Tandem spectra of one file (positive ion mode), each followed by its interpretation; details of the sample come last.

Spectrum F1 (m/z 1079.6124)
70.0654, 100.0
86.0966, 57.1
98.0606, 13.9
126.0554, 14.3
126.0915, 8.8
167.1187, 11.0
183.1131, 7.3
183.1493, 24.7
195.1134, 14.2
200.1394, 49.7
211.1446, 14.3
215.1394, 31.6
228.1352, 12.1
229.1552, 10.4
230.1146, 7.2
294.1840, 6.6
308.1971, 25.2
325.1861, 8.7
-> [M+H]+ of C49H82N12O15; a weak lead is CCC(C)C(NC(=O)C(N)CC(N)=O)C(=O)N1CCCC1C(=O)N1CCCC1C(=O)NC(CC(C)C)C(=O)NC(C(=O)NC(CCC(N)=O)C(=O)NC(C(=O)N1CCCC1C(=O)NC(C(=O)O)C(C)C)C(C)O)C(C)O or something close to it. (p = 0.52). RT = 321 s.
Fragment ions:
  m/z 70.0654 C4H8N+
  m/z 86.0966 C5H12N+
  m/z 98.0606 C5H8NO+
  m/z 126.0554 C6H8NO2+
  m/z 126.0915 C7H12NO+
  m/z 167.1187 C9H15N2O+
  m/z 183.1131 C9H15N2O2+
  m/z 183.1493 C10H19N2O+
  m/z 195.1134 C10H15N2O2+
  m/z 200.1394 C9H18N3O2+
  m/z 211.1446 C11H19N2O2+
  m/z 215.1394 C10H19N2O3+
  m/z 228.1352 C10H18N3O3+
  m/z 229.1552 C11H21N2O3+
  m/z 230.1146 C10H12N7+
  m/z 308.1971 C16H26N3O3+
Ranked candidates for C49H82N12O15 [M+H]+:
  CCC(C)C(NC(=O)C(N)CC(N)=O)C(=O)N1CCCC1C(=O)N1CCCC1C(=O)NC(CC(C)C)C(=O)NC(C(=O)NC(CCC(N)=O)C(=O)NC(C(=O)N1CCCC1C(=O)NC(C(=O)O)C(C)C)C(C)O)C(C)O: 0.25
  none of these: 0.75

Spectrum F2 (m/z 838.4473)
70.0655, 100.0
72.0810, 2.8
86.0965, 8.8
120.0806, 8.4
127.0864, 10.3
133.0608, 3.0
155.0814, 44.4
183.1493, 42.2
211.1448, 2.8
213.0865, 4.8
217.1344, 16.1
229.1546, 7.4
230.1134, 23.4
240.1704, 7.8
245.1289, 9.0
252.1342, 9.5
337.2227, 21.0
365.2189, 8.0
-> [M+H]+ of C41H59N9O10; a weak lead is CCC(C)C(NC(=O)C1CCCN1C(=O)CNC(=O)C1CCCN1C(=O)C(Cc1ccccc1)NC(=O)C1CCCN1)C(=O)N1CCCC1C(=O)NC(CC(N)=O)C(=O)O or something close to it. Likely class: Peptidomimetics. (p = 0.51). RT = 321 s.
Fragment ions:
  m/z 70.0655 C4H8N+
  m/z 86.0965 C5H12N+
  m/z 120.0806 C8H10N+
  m/z 127.0864 C6H11N2O+
  m/z 155.0814 C7H11N2O2+
  m/z 183.1493 C10H19N2O+
  m/z 213.0865 C9H13N2O4+
  m/z 217.1344 C13H17N2O+
  m/z 229.1546 C11H21N2O3+
  m/z 230.1134 C9H16N3O4+
  m/z 240.1704 C12H22N3O2+
  m/z 245.1289 C14H17N2O2+
  m/z 252.1342 C12H18N3O3+
Ranked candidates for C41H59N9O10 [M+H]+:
  CCC(C)C(NC(=O)C1CCCN1C(=O)CNC(=O)C1CCCN1C(=O)C(Cc1ccccc1)NC(=O)C1CCCN1)C(=O)N1CCCC1C(=O)NC(CC(N)=O)C(=O)O: 0.42
  CC(C)CC(NC(=O)C1CCCN1C(=O)CNC(=O)C1CCCN1C(=O)C(Cc1ccccc1)NC(=O)C1CCCN1)C(=O)N1CCCC1C(=O)NC(CC(N)=O)C(=O)O (in silico): 0.03
  none of these: 0.55

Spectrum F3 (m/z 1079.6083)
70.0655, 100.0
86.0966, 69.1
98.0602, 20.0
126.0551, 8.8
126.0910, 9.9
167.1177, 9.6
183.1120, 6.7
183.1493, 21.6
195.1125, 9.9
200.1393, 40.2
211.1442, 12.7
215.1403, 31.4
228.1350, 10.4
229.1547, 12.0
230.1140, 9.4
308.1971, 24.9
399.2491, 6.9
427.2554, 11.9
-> [M+H]+ of C49H82N12O15; a weak lead is CCC(C)C(NC(=O)C(N)CC(N)=O)C(=O)N1CCCC1C(=O)N1CCCC1C(=O)NC(CC(C)C)C(=O)NC(C(=O)NC(CCC(N)=O)C(=O)NC(C(=O)N1CCCC1C(=O)NC(C(=O)O)C(C)C)C(C)O)C(C)O or something close to it. (p = 0.52). RT = 321 s.
Fragment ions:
  m/z 70.0655 C4H8N+
  m/z 86.0966 C5H12N+
  m/z 98.0602 C5H8NO+
  m/z 126.0551 C6H8NO2+
  m/z 126.0910 C7H12NO+
  m/z 167.1177 C9H15N2O+
  m/z 183.1120 C9H15N2O2+
  m/z 183.1493 C10H19N2O+
  m/z 195.1125 C10H15N2O2+
  m/z 200.1393 C9H18N3O2+
  m/z 211.1442 C11H19N2O2+
  m/z 228.1350 C10H18N3O3+
  m/z 229.1547 C11H21N2O3+
  m/z 308.1971 C16H26N3O3+
Ranked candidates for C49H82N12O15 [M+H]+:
  CCC(C)C(NC(=O)C(N)CC(N)=O)C(=O)N1CCCC1C(=O)N1CCCC1C(=O)NC(CC(C)C)C(=O)NC(C(=O)NC(CCC(N)=O)C(=O)NC(C(=O)N1CCCC1C(=O)NC(C(=O)O)C(C)C)C(C)O)C(C)O: 0.25
  none of these: 0.75

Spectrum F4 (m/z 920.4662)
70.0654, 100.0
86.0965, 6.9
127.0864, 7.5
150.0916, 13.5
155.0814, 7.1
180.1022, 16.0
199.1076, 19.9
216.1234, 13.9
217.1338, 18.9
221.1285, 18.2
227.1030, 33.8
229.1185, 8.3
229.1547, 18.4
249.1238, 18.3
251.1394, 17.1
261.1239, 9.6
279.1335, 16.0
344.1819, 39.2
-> Low-mass fragments fit 155.0814 C7H11N2O2+, 150.0916 C9H12NO+, 127.0864 C6H11N2O+, 86.0965 C5H12N+, 70.0654 C4H8N+. Possible markers: 70.0654 (proline immonium). RT = 322 s

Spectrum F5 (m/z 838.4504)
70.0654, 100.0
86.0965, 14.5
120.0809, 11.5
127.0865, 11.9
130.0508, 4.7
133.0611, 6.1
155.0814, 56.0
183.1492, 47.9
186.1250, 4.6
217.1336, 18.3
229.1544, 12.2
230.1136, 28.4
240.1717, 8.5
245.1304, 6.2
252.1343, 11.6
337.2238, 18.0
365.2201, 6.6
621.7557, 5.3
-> [M+H]+ of C41H59N9O10; a weak lead is CCC(C)C(NC(=O)C1CCCN1C(=O)CNC(=O)C1CCCN1C(=O)C(Cc1ccccc1)NC(=O)C1CCCN1)C(=O)N1CCCC1C(=O)NC(CC(N)=O)C(=O)O or something close to it. (p = 0.51). RT = 322 s.
Fragment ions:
  m/z 70.0654 C4H8N+
  m/z 86.0965 C5H12N+
  m/z 120.0809 C8H10N+
  m/z 127.0865 C6H11N2O+
  m/z 130.0508 C5H8NO3+
  m/z 133.0611 C4H9N2O3+
  m/z 155.0814 C7H11N2O2+
  m/z 183.1492 C10H19N2O+
  m/z 217.1336 C13H17N2O+
  m/z 229.1544 C11H21N2O3+
  m/z 230.1136 C9H16N3O4+
  m/z 252.1343 C12H18N3O3+
  m/z 337.2238 C17H29N4O3+
  m/z 365.2201 C19H25N8+
Ranked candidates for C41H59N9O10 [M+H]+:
  CCC(C)C(NC(=O)C1CCCN1C(=O)CNC(=O)C1CCCN1C(=O)C(Cc1ccccc1)NC(=O)C1CCCN1)C(=O)N1CCCC1C(=O)NC(CC(N)=O)C(=O)O: 0.42
  CC(C)CC(NC(=O)C1CCCN1C(=O)CNC(=O)C1CCCN1C(=O)C(Cc1ccccc1)NC(=O)C1CCCN1)C(=O)N1CCCC1C(=O)NC(CC(N)=O)C(=O)O (in silico): 0.03
  none of these: 0.55

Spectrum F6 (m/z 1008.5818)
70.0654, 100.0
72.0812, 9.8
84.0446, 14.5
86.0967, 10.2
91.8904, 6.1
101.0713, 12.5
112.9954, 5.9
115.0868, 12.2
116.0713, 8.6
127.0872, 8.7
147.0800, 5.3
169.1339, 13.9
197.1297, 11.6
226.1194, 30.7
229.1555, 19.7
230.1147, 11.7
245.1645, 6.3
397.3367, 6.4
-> Low-mass fragments fit 169.1339 C9H17N2O+, 127.0872 C6H11N2O+, 115.0868 C5H11N2O+, 101.0713 C4H9N2O+, 86.0967 C5H12N+, 84.0446 C4H6NO+, 72.0812 C4H10N+, 70.0654 C4H8N+. Possible markers: 70.0654 (proline immonium). RT = 322 s

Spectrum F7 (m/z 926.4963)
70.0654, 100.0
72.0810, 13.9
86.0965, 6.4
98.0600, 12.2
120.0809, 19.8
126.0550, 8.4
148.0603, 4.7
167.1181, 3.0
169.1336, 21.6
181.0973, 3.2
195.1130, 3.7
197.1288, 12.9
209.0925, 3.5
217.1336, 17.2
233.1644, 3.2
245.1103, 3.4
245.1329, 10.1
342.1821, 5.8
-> [M+H]+ of C45H67N9O12; a weak lead is CCC(C)C(NC(=O)C(Cc1ccccc1)NC(=O)C1CCCN1C(=O)C1CCCN1C(=O)C(N)C(C)C)C(=O)NC(CCC(N)=O)C(=O)N1CCCC1C(=O)NC(CCC(=O)O)C(=O)O or something close to it. (p = 0.52). RT = 325 s.
Fragment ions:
  m/z 70.0654 C4H8N+
  m/z 72.0810 C4H10N+
  m/z 86.0965 C5H12N+
  m/z 98.0600 C5H8NO+
  m/z 120.0809 C8H10N+
  m/z 126.0550 C6H8NO2+
  m/z 148.0603 C5H10NO4+
  m/z 169.1336 C9H17N2O+
  m/z 197.1288 C10H17N2O2+
  m/z 217.1336 C13H17N2O+
  m/z 245.1329 C19H17+
  m/z 342.1821 C19H24N3O3+
Ranked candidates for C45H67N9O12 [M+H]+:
  CCC(C)C(NC(=O)C(Cc1ccccc1)NC(=O)C1CCCN1C(=O)C1CCCN1C(=O)C(N)C(C)C)C(=O)NC(CCC(N)=O)C(=O)N1CCCC1C(=O)NC(CCC(=O)O)C(=O)O: 0.15
  CC(C)CC(NC(=O)C(Cc1ccccc1)NC(=O)C1CCCN1C(=O)C1CCCN1C(=O)C(N)C(C)C)C(=O)NC(CCC(N)=O)C(=O)N1CCCC1C(=O)NC(CCC(=O)O)C(=O)O (in silico): 0.04
  none of these: 0.81

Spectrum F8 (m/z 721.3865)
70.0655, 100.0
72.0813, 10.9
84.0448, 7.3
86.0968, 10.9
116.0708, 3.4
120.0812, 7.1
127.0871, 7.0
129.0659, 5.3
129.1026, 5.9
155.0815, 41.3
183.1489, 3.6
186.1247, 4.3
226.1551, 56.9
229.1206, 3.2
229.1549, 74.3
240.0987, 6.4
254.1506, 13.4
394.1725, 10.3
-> Tentative composition C33H53N8O10+. (p = 0.63). RT = 327 s.
Fragment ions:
  m/z 70.0655 C4H8N+
  m/z 72.0813 C4H10N+
  m/z 84.0448 C4H6NO+
  m/z 86.0968 C5H12N+
  m/z 120.0812 C8H10N+
  m/z 127.0871 C6H11N2O+
  m/z 129.0659 C5H9N2O2+
  m/z 129.1026 C6H13N2O+
  m/z 155.0815 C7H11N2O2+
  m/z 186.1247 C8H16N3O2+
  m/z 226.1551 C11H20N3O2+
  m/z 229.1549 C11H21N2O3+
  m/z 254.1506 C12H20N3O3+
  m/z 394.1725 C17H24N5O6+

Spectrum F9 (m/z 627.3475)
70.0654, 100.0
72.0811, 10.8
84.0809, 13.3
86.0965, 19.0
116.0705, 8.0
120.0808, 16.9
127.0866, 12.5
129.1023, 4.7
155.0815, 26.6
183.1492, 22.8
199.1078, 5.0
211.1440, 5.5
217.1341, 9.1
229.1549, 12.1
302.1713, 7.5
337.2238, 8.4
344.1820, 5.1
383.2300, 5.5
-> [M+H]+ of C32H46N6O7; a weak lead is Isoleucine, L-prolyl-phenylalanyl-prolylglycyl-prolyl-, CCC(C)C(NC(=O)C1CCCN1C(=O)CNC(=O)C1CCCN1C(=O)C(Cc1ccccc1)NC(=O)C1CCCN1)C(=O)O or something close to it. A better scan would help confirm this. (p = 0.52). RT = 328 s.
Fragment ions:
  m/z 70.0654 C4H8N+
  m/z 72.0811 C4H10N+
  m/z 84.0809 C5H10N+
  m/z 86.0965 C5H12N+
  m/z 116.0705 C5H10NO2+
  m/z 120.0808 C8H10N+
  m/z 127.0866 C6H11N2O+
  m/z 129.1023 C6H13N2O+
  m/z 155.0815 C7H11N2O2+
  m/z 183.1492 C10H19N2O+
  m/z 199.1078 C9H15N2O3+
  m/z 211.1440 C11H19N2O2+
  m/z 217.1341 C13H17N2O+
  m/z 229.1549 C11H21N2O3+
  m/z 302.1713 C13H24N3O5+
  m/z 337.2238 C17H29N4O3+
  m/z 344.1820 C15H26N3O6+
  m/z 383.2300 C18H31N4O5+
Ranked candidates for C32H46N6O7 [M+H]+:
  Isoleucine, L-prolyl-phenylalanyl-prolylglycyl-prolyl-, CCC(C)C(NC(=O)C1CCCN1C(=O)CNC(=O)C1CCCN1C(=O)C(Cc1ccccc1)NC(=O)C1CCCN1)C(=O)O: 0.52
  none of these: 0.48

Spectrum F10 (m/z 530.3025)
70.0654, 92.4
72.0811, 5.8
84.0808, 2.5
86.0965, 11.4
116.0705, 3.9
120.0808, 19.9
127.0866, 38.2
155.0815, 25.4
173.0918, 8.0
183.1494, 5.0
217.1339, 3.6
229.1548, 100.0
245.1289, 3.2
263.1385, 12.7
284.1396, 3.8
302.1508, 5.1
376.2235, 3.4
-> Candidate ion formulas, none certain: C32H40N3O4+, score 0.09. Low-mass fragments fit 173.0918 C7H13N2O3+, 155.0815 C7H11N2O2+, 127.0866 C6H11N2O+, 120.0808 C8H10N+, 86.0965 C5H12N+, 72.0811 C4H10N+, 70.0654 C4H8N+. Possible markers: 120.0808 (phenylalanine immonium), 70.0654 (proline immonium). RT = 328 s

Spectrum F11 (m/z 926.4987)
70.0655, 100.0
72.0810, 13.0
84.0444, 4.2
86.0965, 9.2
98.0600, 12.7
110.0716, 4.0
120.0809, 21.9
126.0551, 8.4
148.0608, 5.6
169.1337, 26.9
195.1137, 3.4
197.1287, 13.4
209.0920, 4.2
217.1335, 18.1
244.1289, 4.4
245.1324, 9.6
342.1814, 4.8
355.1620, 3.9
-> [M+H]+ of C45H67N9O12; a weak lead is CCC(C)C(NC(=O)C(Cc1ccccc1)NC(=O)C1CCCN1C(=O)C1CCCN1C(=O)C(N)C(C)C)C(=O)NC(CCC(N)=O)C(=O)N1CCCC1C(=O)NC(CCC(=O)O)C(=O)O or something close to it. (p = 0.52). RT = 329 s.
Fragment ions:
  m/z 70.0655 C4H8N+
  m/z 72.0810 C4H10N+
  m/z 84.0444 C4H6NO+
  m/z 86.0965 C5H12N+
  m/z 98.0600 C5H8NO+
  m/z 110.0716 C5H8N3+
  m/z 120.0809 C8H10N+
  m/z 126.0551 C6H8NO2+
  m/z 148.0608 C5H10NO4+
  m/z 169.1337 C9H17N2O+
  m/z 197.1287 C10H17N2O2+
  m/z 209.0920 C10H13N2O3+
  m/z 217.1335 C13H17N2O+
  m/z 244.1289 C10H18N3O4+
  m/z 342.1814 C19H24N3O3+
Ranked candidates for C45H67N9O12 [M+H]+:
  CCC(C)C(NC(=O)C(Cc1ccccc1)NC(=O)C1CCCN1C(=O)C1CCCN1C(=O)C(N)C(C)C)C(=O)NC(CCC(N)=O)C(=O)N1CCCC1C(=O)NC(CCC(=O)O)C(=O)O: 0.15
  CC(C)CC(NC(=O)C(Cc1ccccc1)NC(=O)C1CCCN1C(=O)C1CCCN1C(=O)C(N)C(C)C)C(=O)NC(CCC(N)=O)C(=O)N1CCCC1C(=O)NC(CCC(=O)O)C(=O)O (in silico): 0.04
  none of these: 0.81

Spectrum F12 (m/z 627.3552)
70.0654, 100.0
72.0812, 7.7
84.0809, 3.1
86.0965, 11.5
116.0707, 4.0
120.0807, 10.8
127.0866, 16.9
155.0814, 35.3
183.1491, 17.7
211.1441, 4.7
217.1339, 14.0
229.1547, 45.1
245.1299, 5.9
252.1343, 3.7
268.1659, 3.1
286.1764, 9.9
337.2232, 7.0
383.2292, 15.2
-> Candidate ion formulas, none certain: C37H47N4O5+, score 0.11. Low-mass fragments fit 155.0814 C7H11N2O2+, 127.0866 C6H11N2O+, 120.0807 C8H10N+, 86.0965 C5H12N+, 72.0812 C4H10N+, 70.0654 C4H8N+. Possible markers: 70.0654 (proline immonium). RT = 330 s

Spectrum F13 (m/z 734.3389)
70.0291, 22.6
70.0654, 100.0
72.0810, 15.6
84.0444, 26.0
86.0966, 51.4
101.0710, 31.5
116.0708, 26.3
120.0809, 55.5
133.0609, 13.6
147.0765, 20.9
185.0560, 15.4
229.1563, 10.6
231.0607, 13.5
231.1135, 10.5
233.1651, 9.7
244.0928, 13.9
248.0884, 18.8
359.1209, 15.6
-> Tentative composition C33H48N7O12+. (p = 0.81). RT = 331 s.
Fragment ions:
  m/z 70.0291 C3H4NO+
  m/z 70.0654 C4H8N+
  m/z 72.0810 C4H10N+
  m/z 84.0444 C4H6NO+
  m/z 86.0966 C5H12N+
  m/z 101.0710 C4H9N2O+
  m/z 116.0708 C5H10NO2+
  m/z 120.0809 C8H10N+
  m/z 133.0609 C4H9N2O3+
  m/z 147.0765 C5H11N2O3+
  m/z 185.0560 C7H9N2O4+
  m/z 231.0607 C8H11N2O6+
  m/z 231.1135 C13H15N2O2+
  m/z 233.1651 C14H21N2O+
  m/z 244.0928 C9H14N3O5+

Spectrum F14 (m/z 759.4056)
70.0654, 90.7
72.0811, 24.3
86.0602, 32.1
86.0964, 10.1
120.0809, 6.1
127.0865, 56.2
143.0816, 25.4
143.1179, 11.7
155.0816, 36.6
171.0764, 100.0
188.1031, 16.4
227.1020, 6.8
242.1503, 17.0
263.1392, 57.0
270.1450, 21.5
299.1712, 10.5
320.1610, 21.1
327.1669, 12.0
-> Low-mass fragments fit 171.0764 C7H11N2O3+, 155.0816 C7H11N2O2+, 143.1179 C7H15N2O+, 143.0816 C6H11N2O2+, 127.0865 C6H11N2O+, 120.0809 C8H10N+, 86.0964 C5H12N+, 86.0602 C4H8NO+, 72.0811 C4H10N+, 70.0654 C4H8N+. Possible markers: 70.0654 (proline immonium). RT = 331 s

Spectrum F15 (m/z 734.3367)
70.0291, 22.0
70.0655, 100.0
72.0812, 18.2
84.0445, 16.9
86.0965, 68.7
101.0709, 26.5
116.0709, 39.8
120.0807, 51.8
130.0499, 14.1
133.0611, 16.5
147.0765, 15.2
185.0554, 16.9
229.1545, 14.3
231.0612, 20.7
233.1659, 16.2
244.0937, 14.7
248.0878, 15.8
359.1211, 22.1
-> Likely formula C33H47N7O12 ([M+H]+, ion C33H48N7O12+). (p = 0.79). RT = 332 s.
Fragment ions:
  m/z 70.0291 C3H4NO+
  m/z 70.0655 C4H8N+
  m/z 72.0812 C4H10N+
  m/z 84.0445 C4H6NO+
  m/z 86.0965 C5H12N+
  m/z 101.0709 C4H9N2O+
  m/z 116.0709 C5H10NO2+
  m/z 120.0807 C8H10N+
  m/z 130.0499 C5H8NO3+
  m/z 133.0611 C4H9N2O3+
  m/z 147.0765 C5H11N2O3+
  m/z 185.0554 C7H9N2O4+
  m/z 229.1545 C11H21N2O3+
  m/z 231.0612 C8H11N2O6+
  m/z 233.1659 C14H21N2O+
  m/z 248.0878 C8H14N3O6+

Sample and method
Source: Bacteroides thetaiotaomicron
Mass spectrometer: Q Exactive
Study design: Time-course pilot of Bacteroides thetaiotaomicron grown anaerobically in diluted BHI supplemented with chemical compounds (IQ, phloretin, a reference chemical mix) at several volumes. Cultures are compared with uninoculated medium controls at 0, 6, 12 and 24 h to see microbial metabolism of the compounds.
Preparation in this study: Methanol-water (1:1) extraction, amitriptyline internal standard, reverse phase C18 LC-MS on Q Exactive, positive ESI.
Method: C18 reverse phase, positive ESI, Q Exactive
Strain: VPI-5482
Medium: diluted BHI
Extract: methanol-water (1:1)
Setting: anaerobic
Dose: 100 uL
Material: culture supernatant
Time: 0 h
Treatment: none (BHI only)
Data set: Bacteroides thetaiotaomicron
MassIVE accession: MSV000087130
